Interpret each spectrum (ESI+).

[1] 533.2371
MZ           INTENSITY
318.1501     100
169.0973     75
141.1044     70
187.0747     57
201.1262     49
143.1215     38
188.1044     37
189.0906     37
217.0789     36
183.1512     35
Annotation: By mass alone: 169.0973 C8H13N2O2+. No confident formula. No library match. It comes off at 2.7 min.

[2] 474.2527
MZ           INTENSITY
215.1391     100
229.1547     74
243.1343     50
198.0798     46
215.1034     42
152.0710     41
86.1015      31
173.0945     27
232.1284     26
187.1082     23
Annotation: By mass alone: 152.0710 C8H10NO2+. No confident formula. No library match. It comes off at 2.7 min.

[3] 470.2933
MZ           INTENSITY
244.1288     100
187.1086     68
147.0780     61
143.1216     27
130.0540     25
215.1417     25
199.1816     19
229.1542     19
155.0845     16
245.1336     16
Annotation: Tentative composition C21H44NO10+. This spectrum alone may not be enough to confirm it. Some main peaks are unassigned, so the spectrum may be mixed. It comes off at 2.8 min.

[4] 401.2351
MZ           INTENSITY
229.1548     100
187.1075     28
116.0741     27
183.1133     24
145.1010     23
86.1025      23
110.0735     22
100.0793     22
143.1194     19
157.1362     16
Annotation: By mass alone: 145.1010 C11H13+. No confident formula. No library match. It comes off at 2.8 min.

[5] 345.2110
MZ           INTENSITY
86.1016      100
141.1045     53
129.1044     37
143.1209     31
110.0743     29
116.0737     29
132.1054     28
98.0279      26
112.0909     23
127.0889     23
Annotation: Ion formula C15H29N4O5+; adduct and structure open. This scan alone may not settle the call. Some main peaks are unassigned, so the spectrum may be mixed. It comes off at 2.8 min.

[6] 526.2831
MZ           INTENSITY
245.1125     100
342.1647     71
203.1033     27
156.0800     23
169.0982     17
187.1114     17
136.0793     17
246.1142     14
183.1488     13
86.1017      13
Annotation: No confident formula. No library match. It comes off at 2.8 min.

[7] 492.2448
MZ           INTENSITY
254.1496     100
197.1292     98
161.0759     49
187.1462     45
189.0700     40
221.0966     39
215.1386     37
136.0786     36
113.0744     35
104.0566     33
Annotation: Tentative composition C28H34N3O5+. This scan alone may not settle the call. Confidence 0.57. It comes off at 2.8 min.

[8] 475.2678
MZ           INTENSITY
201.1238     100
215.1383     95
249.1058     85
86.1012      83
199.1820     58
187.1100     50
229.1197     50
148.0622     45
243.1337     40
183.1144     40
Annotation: No confident formula. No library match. It comes off at 2.9 min.

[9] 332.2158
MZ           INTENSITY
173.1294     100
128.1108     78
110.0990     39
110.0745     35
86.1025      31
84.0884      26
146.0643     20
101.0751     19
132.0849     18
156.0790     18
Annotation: Ion formula C15H30N3O5+; adduct and structure open. This scan alone may not settle the call. Some main peaks are unassigned, so the spectrum may be mixed. It comes off at 2.9 min.

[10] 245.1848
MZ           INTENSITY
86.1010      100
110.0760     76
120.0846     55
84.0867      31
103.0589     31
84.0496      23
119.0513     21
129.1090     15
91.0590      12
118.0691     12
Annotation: Ion formula C12H25N2O3+; adduct and structure open. This scan alone may not settle the call. Some main peaks are unassigned, so the spectrum may be mixed. It comes off at 2.9 min.

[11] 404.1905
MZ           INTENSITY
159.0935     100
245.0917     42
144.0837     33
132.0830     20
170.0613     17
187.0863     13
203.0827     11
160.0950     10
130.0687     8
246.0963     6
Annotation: Tentative composition C19H26N5O5+. This spectrum alone may not be enough to confirm it. Some main peaks are unassigned, so the spectrum may be mixed. It comes off at 2.9 min.

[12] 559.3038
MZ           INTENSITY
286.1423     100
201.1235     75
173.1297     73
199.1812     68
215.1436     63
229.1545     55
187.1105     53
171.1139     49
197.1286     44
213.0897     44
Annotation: C24H43N6O9+; most likely C24H42N6O9 as [M+H]+. No structure assigned. This scan alone may not settle the call. Confidence 0.87. It comes off at 3.0 min.

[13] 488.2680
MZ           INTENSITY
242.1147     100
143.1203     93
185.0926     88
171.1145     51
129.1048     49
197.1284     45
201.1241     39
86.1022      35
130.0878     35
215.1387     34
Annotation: C21H38N5O8+; most likely C21H37N5O8 as [M+H]+. No structure assigned. This scan alone may not settle the call. Confidence 0.91. It comes off at 3.0 min.

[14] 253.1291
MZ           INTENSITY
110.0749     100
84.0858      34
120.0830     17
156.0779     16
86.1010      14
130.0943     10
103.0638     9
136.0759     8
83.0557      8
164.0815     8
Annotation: By mass alone: 136.0759 C8H10NO+. No confident formula. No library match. It comes off at 3.0 min.

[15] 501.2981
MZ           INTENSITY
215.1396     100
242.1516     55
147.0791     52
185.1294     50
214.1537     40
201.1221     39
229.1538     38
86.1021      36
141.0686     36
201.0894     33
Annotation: No confident formula. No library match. It comes off at 3.0 min.

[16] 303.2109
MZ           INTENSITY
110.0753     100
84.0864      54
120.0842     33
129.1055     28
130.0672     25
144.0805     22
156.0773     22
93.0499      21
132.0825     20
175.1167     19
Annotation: No confident formula. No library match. It comes off at 3.1 min.

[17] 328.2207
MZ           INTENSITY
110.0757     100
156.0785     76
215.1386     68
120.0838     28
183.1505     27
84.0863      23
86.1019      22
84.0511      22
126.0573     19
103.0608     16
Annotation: Tentative composition C16H30N3O4+. This scan alone may not settle the call. Some main peaks are unassigned, so the spectrum may be mixed. It comes off at 3.1 min.

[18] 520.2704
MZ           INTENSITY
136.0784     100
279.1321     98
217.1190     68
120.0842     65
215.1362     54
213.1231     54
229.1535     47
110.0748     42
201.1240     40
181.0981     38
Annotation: Tentative composition C25H38N5O7+. This scan alone may not settle the call. Confidence 0.51. It comes off at 3.1 min.

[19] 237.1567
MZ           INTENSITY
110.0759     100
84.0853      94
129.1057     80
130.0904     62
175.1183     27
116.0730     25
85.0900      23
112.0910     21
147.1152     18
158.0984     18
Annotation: No confident formula. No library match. It comes off at 3.2 min.

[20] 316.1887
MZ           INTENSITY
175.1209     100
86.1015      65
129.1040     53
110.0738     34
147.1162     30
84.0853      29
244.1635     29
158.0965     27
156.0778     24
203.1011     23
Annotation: Tentative composition C19H26NO3+. This spectrum alone may not be enough to confirm it. Some main peaks are unassigned, so the spectrum may be mixed. It comes off at 3.2 min.

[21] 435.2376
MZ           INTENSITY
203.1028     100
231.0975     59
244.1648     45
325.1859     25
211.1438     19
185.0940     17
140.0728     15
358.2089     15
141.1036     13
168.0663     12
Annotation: Reads as magnesium adduct ion (MgC15H38N3O8Na+). Confidence 0.59. It comes off at 3.2 min.

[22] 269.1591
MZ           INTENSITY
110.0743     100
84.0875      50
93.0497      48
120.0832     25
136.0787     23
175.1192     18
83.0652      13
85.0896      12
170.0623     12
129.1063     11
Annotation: Tentative composition C12H21N4O3+. This scan alone may not settle the call. Some main peaks are unassigned, so the spectrum may be mixed. It comes off at 3.2 min.

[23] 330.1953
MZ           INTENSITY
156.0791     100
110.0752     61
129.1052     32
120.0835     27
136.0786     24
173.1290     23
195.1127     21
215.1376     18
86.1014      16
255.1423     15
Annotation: No confident formula. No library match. It comes off at 3.3 min.

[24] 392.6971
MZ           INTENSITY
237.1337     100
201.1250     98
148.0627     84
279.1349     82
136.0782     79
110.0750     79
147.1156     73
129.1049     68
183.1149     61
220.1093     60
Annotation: No confident formula. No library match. It comes off at 3.3 min.

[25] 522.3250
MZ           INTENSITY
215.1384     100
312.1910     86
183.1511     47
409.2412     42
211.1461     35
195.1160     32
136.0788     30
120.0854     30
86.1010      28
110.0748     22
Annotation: Fragments: 312.1910 C15H26N3O4+, 215.1384 C10H19N2O3+, 195.1160 C15H15+. Tentative composition C26H44N5O6+. It comes off at 3.3 min.

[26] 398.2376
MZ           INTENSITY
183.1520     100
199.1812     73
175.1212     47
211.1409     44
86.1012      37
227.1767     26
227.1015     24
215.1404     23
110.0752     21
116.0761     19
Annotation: Tentative composition C18H32N5O5+. This spectrum alone may not be enough to confirm it. It comes off at 3.3 min.

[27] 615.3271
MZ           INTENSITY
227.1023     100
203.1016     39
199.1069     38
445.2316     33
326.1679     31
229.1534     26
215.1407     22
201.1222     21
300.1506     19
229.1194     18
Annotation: No confident formula. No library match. It comes off at 3.3 min.

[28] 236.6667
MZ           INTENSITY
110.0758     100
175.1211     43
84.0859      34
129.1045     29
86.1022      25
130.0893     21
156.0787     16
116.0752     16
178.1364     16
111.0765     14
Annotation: No confident formula. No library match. It comes off at 3.4 min.

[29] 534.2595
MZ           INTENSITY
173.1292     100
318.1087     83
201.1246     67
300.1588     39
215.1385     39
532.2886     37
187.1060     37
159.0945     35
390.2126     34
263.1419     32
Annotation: No confident formula. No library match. It comes off at 3.4 min.

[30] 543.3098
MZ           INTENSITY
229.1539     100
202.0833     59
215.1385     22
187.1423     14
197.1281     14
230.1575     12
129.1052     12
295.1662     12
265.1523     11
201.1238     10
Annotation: Tentative composition C24H43N6O8+. This spectrum alone may not be enough to confirm it. Confidence 0.63. It comes off at 3.5 min.

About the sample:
Species: Mus musculus
Acquired on: maXis 4G
Material: jejunum
Extract: methanol-water (7:3)
Treatment: taurocholic acid gavage
Dataset: Bile acids gavage experiment
